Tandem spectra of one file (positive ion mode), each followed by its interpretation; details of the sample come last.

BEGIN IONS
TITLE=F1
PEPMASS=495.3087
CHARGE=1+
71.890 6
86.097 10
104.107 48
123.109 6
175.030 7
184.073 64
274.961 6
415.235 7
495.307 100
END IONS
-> Small ions: 104.107 C5H14NO+, 86.097 C5H12N+. Often a marker: 104.107 (choline); isomers are possible. No formula scored well. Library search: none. Elutes at 6.4 min.

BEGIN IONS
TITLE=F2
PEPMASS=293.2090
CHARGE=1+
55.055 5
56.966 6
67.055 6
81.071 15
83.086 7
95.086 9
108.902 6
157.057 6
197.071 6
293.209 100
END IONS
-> Best ion formula, uncertain: C16H30NaO3+. This ion alone may not settle the call. Elutes at 6.4 min.
Peaks: 293.209 precursor | 95.086 C7H11+ (C9H19NaO3 lost) | 83.086 C6H11+ | 81.071 C6H9+ | 67.055 C5H7+ | 55.055 C4H7+

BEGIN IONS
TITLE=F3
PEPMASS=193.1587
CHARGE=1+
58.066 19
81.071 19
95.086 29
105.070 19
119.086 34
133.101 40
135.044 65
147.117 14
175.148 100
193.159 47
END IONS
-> C13H21O+; most likely C13H20O as [M+H]+. No structure assigned. Elutes at 6.4 min.
Peaks: 193.159 precursor | 175.148 C13H19+ (H2O lost) | 147.117 C11H15+ (C2H6O lost) | 133.101 C10H13+ (C3H8O lost) | 119.086 C9H11+ (C4H10O lost) | 105.070 C8H9+ (C5H12O lost) | 95.086 C7H11+ (C6H10O lost) | 81.071 C6H9+ (C7H12O lost)

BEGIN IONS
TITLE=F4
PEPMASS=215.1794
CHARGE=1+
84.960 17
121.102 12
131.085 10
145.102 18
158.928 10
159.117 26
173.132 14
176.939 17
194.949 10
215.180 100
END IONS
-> Composition C16H23+; not identified further. A better scan would help confirm this. Elutes at 6.4 min.
Peaks: 215.180 precursor | 173.132 C13H17+ (C3H6 lost) | 159.117 C12H15+ (C4H8 lost) | 145.102 C11H13+ (C5H10 lost) | 131.085 C10H11+ (C6H12 lost) | 121.102 C9H13+ (C7H10 lost)

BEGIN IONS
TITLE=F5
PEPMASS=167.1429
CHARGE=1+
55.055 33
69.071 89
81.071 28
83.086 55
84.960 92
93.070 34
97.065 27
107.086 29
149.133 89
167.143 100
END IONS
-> Composition C11H19O+; not identified further. Elutes at 6.5 min.
Peaks: 167.143 precursor | 149.133 C11H17+ (H2O lost) | 107.086 C8H11+ (C3H8O lost) | 97.065 C6H9O+ (C5H10 lost) | 93.070 C7H9+ (C4H10O lost) | 83.086 C6H11+ (C5H8O lost) | 81.071 C6H9+ (C5H10O lost) | 69.071 C5H9+ (C6H10O lost) | 55.055 C4H7+ (C7H12O lost)

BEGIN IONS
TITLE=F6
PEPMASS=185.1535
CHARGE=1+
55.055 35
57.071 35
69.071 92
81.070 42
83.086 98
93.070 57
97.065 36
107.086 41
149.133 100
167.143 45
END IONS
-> [M+H]+ of C11H20O2; probably delta-Undecalactone, CCCCCCC1CCCC(=O)O1 or a near isomer. Elutes at 6.5 min.
Peaks: 167.143 C11H19O+ (H2O lost) | 149.133 C11H17+ (2 H2O lost) | 107.086 C8H11+ (C3H10O2 lost) | 97.065 C6H9O+ (C5H12O lost) | 93.070 C7H9+ (C4H12O2 lost) | 83.086 C6H11+ (C5H10O2 lost) | 81.070 C6H9+ (C5H12O2 lost) | 69.071 C5H9+ (C6H12O2 lost) | 57.071 C4H9+ (C7H12O2 lost) | 55.055 C4H7+ (C7H14O2 lost)
Structure candidates, most likely first: 31% delta-Undecalactone, CCCCCCC1CCCC(=O)O1 as [M+H]+ | 6% 11-hydroxyundecanoic acid, O=C(O)CCCCCCCCCCO as [M+H-H2O]+ | 4% CCCCCCC1(C)CCC(=O)O1 as [M+H]+ | 59% none of these

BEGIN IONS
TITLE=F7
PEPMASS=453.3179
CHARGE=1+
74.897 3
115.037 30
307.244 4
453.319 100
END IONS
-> Best ion formula, uncertain: C24H46NaO6+. Elutes at 6.6 min.
Peaks: 453.319 precursor | 115.037 C3H8NaO3+
Structure candidates for C24H46O6 [M+Na]+, most likely first: 11% Sorbitan stearate, CCCCCCCCCCCCCCCCCC(=O)OCC(O)C1OCC(O)C1O | 89% none of these

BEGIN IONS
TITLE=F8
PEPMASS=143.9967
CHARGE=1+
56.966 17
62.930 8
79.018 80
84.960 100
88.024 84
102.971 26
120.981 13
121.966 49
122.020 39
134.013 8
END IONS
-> Small ions: 79.018 C5H3O+. No formula scored well. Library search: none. Elutes at 6.6 min.

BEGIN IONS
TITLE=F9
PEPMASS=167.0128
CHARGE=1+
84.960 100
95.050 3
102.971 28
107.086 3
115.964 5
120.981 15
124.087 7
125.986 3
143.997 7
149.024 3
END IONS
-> Reads as inorganic or metal-containing ion. Elutes at 6.7 min.

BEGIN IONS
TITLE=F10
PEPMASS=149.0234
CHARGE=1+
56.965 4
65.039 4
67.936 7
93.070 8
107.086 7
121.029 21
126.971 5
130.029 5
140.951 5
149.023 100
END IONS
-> Best ion formula, uncertain: C8H5O3+. Elutes at 6.7 min.

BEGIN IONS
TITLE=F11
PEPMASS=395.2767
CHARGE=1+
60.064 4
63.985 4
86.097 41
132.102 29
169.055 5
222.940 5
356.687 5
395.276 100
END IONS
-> Small ions: 132.102 C6H14NO2+, 86.097 C5H12N+. Often a marker: 86.097 (leucine or isoleucine immonium); isomers are possible. No formula scored well. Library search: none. Elutes at 6.7 min.

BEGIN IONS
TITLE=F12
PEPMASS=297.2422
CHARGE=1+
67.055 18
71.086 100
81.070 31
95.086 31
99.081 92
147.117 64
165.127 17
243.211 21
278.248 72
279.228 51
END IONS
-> Tentatively the lipid FA 18:2;O (C18H32O3, [M+H]+). Elutes at 6.7 min.
Peaks: 243.211 C18H27+ (3 H2O lost) | 165.127 C11H17O+ (C7H16O2 lost) | 147.117 C11H15+ (C7H18O3 lost) | 99.081 C6H11O+ (C12H22O2 lost) | 95.086 C7H11+ | 81.070 C6H9+ | 71.086 C5H11+ | 67.055 C5H7+

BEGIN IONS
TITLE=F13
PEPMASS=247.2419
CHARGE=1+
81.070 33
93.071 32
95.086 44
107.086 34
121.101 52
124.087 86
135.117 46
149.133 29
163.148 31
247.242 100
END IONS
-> Composition C18H31+; not identified further. Elutes at 6.9 min.
Peaks: 247.242 precursor | 163.148 C12H19+ (C6H12 lost) | 149.133 C11H17+ (C7H14 lost) | 135.117 C10H15+ (C8H16 lost) | 121.101 C9H13+ (C9H18 lost) | 107.086 C8H11+ (C10H20 lost) | 95.086 C7H11+ (C11H20 lost) | 93.071 C7H9+ (C11H22 lost) | 81.070 C6H9+ (C12H22 lost)

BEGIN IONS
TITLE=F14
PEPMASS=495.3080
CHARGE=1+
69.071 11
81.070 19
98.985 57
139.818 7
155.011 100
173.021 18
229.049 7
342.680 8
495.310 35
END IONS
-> C24H48O8P+; most likely C24H47O8P as [M+H]+. No structure assigned. Likely class: Glycerophospholipids. Elutes at 6.9 min.
Peaks: 495.310 precursor | 173.021 C3H10O6P+ | 155.011 C3H8O5P+ | 98.985 H4O4P+ | 81.070 C6H9+ | 69.071 C5H9+

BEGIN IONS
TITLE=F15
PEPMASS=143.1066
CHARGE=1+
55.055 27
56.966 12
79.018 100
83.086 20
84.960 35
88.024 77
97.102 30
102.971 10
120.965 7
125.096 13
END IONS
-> C8H15O2+; most likely C8H14O2 as [M+H]+. No structure assigned. Much of the strong signal is not assigned to this ion. Elutes at 7.0 min.

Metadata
Source: Rattus norvegicus
MS platform: Q Exactive
Study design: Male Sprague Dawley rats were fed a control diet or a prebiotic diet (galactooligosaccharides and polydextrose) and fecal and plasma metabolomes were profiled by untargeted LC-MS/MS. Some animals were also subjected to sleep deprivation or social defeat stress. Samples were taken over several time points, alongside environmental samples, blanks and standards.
Sample: treatment: prebiotic diet (GOS and polydextrose); time: time point 1; latitude and longitude as deposited: 42.06 N, 87.67 W; strain: Sprague Dawley; method: C18 reverse phase, positive mode, Q Exactive; material: feces; extract: methanol-water methanol-water (1:1)
Dataset: ONR Primary - Stool and Plasma
